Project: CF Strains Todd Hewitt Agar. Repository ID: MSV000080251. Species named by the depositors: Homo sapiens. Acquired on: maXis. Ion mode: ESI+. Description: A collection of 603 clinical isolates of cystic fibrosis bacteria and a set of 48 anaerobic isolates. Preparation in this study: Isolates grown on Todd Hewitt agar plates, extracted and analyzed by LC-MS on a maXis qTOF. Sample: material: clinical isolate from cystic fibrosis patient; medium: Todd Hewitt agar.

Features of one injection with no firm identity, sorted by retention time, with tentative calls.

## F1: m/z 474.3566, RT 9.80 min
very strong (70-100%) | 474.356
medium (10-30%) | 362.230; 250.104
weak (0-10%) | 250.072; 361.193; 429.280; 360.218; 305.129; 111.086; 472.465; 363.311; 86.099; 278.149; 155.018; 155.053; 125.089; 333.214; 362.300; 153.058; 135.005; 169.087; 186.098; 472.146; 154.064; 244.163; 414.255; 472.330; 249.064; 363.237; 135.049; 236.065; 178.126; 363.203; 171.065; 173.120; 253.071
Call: Tentative composition C29H48NO4+.

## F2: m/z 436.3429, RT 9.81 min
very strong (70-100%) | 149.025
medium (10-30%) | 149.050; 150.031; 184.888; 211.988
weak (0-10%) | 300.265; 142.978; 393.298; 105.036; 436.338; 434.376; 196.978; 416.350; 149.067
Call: Tentative composition C26H46NO4+.

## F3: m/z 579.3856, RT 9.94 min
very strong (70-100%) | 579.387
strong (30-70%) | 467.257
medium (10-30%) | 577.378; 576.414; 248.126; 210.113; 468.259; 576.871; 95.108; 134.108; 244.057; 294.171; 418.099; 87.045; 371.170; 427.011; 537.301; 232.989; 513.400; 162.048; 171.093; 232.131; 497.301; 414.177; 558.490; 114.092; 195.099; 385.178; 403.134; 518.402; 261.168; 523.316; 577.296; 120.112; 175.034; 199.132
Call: By mass alone: 120.112 C4H14N3O+, 114.092 C6H12NO+.

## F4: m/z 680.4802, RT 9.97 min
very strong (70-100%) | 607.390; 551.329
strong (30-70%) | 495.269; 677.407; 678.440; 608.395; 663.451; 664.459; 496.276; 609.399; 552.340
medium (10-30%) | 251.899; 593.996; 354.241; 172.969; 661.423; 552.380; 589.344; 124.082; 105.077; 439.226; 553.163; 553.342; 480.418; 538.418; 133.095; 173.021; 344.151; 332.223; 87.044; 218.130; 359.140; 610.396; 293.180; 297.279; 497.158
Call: Tentative composition C42H67NO4P+.

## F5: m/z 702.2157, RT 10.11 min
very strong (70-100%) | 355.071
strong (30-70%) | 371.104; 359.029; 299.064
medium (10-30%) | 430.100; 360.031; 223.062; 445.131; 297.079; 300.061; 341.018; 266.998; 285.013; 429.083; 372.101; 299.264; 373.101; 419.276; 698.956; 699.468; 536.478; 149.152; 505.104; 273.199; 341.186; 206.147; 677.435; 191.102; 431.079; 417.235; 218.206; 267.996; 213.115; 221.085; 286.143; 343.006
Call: Likely siloxane background ion. This scan alone may not settle the call. Confidence 0.93.

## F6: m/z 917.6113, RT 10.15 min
very strong (70-100%) | 527.300 [C31H43O7+]; 471.239 [C27H35O7+]
strong (30-70%) | 415.174 [C23H27O7+]; 581.235 [C32H37O10+]; 637.298 [C36H45O10+]; 472.241
medium (10-30%) | 259.168 [C17H23O2+]; 528.303; 675.351 [C40H51O9+]; 619.288 [C36H43O9+]; 693.363 [C40H53O10+]; 638.299; 731.414 [C44H59O9+]; 676.356; 564.226; 563.225 [C32H35O9+]; 694.363; 582.240; 529.313 [C31H45O7+]; 749.429 [C44H61O10+]; 583.368; 416.180; 750.426
weak (0-10%) | 732.420; 639.425 [C39H59O7+]; 620.297; 695.362; 473.246; 260.167; 583.249 [C32H39O10+]; 917.624; 900.616; 639.305; 621.284; 267.125; 787.471 [C48H67O9+]
Call: Tentatively CC(C)(C)c1cc(CCC(=O)OCC(CO)(COC(=O)CCc2cc(C(C)(C)C)c(O)c(C(C)(C)C)c2)COC(=O)CCc2cc(C(C)(C)C)c(O)c(C(C)(C)C)c2)cc(C(C)(C)C)c1O (C56H84O10, [M+H]+). This scan alone may not settle the call. Confidence 0.68.
Possible structures for C56H84O10 [M+H]+ (probability): CC(C)(C)c1cc(CCC(=O)OCC(CO)(COC(=O)CCc2cc(C(C)(C)C)c(O)c(C(C)(C)C)c2)COC(=O)CCc2cc(C(C)(C)C)c(O)c(C(C)(C)C)c2)cc(C(C)(C)C)c1O, p=0.68 | something else, p=0.32

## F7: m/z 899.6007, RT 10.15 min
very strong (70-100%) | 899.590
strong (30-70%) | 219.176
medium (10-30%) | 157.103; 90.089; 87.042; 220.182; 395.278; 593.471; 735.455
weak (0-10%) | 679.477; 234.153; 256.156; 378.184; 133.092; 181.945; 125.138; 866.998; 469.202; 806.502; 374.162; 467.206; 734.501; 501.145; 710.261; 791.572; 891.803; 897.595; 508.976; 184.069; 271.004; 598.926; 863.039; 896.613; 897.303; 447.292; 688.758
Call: Tentative composition C56H83O9+. This ion alone may not settle the call.

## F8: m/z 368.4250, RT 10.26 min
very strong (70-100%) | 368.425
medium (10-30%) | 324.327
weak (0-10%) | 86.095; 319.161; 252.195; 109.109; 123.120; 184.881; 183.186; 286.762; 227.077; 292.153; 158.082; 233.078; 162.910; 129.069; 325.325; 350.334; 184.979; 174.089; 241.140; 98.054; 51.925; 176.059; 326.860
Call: Tentative composition C25H54N+. This scan alone may not settle the call.

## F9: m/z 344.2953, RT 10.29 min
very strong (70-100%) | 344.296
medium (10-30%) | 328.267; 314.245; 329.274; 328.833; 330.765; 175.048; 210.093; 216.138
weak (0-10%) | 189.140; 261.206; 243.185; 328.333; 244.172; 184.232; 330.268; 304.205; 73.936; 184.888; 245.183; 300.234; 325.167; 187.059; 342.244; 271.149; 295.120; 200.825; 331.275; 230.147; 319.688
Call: Tentative composition C23H38NO+. This scan alone may not settle the call.

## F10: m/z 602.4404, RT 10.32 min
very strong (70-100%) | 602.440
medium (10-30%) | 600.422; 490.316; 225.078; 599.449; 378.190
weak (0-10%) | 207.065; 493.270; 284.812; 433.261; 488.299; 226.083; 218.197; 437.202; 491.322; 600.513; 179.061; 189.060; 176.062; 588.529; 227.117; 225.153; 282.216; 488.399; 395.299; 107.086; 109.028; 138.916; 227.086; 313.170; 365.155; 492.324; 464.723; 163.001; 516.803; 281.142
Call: Tentative composition C34H61NNaO6+. This scan alone may not settle the call.

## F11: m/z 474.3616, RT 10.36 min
very strong (70-100%) | 362.233 [C21H32NO4+]
strong (30-70%) | 288.232 [C19H30NO+]; 363.241; 160.114; 471.327; 222.114
medium (10-30%) | 250.104; 251.127 [C14H19O4+]; 111.116 [C8H15+]; 429.321; 344.064; 240.157 [C13H22NO3+]; 268.830; 129.988; 262.979; 161.117; 217.204; 293.924; 472.342; 474.365; 364.245; 137.006; 169.970; 220.973; 289.229; 472.492; 162.046; 158.108; 325.275; 137.137; 362.283 [C26H36N+]; 419.822; 371.259; 296.235 [C21H30N+]; 97.100 [C7H13+]; 117.962
Call: Tentative composition C29H48NO4+. This scan alone may not settle the call. Confidence 0.82.

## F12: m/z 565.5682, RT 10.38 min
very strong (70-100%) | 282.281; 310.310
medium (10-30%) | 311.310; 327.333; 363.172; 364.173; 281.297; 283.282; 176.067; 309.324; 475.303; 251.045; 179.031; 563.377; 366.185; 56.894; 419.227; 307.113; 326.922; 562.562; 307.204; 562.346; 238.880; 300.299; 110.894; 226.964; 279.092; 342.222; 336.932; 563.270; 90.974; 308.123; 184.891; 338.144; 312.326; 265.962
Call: Ion formula C36H73N2O2+; adduct and structure open. This scan alone may not settle the call. Some main peaks are unassigned, so the spectrum may be mixed.

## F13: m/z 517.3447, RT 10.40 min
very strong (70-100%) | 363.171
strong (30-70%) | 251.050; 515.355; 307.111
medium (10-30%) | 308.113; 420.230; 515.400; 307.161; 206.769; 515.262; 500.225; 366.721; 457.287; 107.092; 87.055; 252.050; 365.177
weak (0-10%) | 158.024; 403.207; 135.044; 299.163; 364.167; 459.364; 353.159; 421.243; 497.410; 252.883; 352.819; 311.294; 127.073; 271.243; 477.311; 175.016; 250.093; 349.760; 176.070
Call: Ion formula C31H50O4P+; adduct and structure open. This scan alone may not settle the call.

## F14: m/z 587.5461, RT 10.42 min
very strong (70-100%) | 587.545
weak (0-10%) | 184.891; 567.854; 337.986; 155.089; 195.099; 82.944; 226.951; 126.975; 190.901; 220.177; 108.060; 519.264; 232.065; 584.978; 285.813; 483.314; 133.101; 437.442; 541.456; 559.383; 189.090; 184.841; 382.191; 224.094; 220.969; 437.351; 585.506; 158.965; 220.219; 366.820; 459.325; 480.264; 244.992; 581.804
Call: Tentative composition C36H72N2NaO2+. This ion alone may not settle the call.

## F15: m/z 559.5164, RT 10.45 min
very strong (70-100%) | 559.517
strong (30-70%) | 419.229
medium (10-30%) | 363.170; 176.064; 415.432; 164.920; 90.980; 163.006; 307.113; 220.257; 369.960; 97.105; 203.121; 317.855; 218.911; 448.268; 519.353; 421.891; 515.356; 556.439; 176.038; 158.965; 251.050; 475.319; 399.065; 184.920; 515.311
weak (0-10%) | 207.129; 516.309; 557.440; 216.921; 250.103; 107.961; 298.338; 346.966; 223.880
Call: Tentative composition C34H68N2NaO2+. This ion alone may not settle the call. Some main peaks are unassigned, so the spectrum may be mixed.
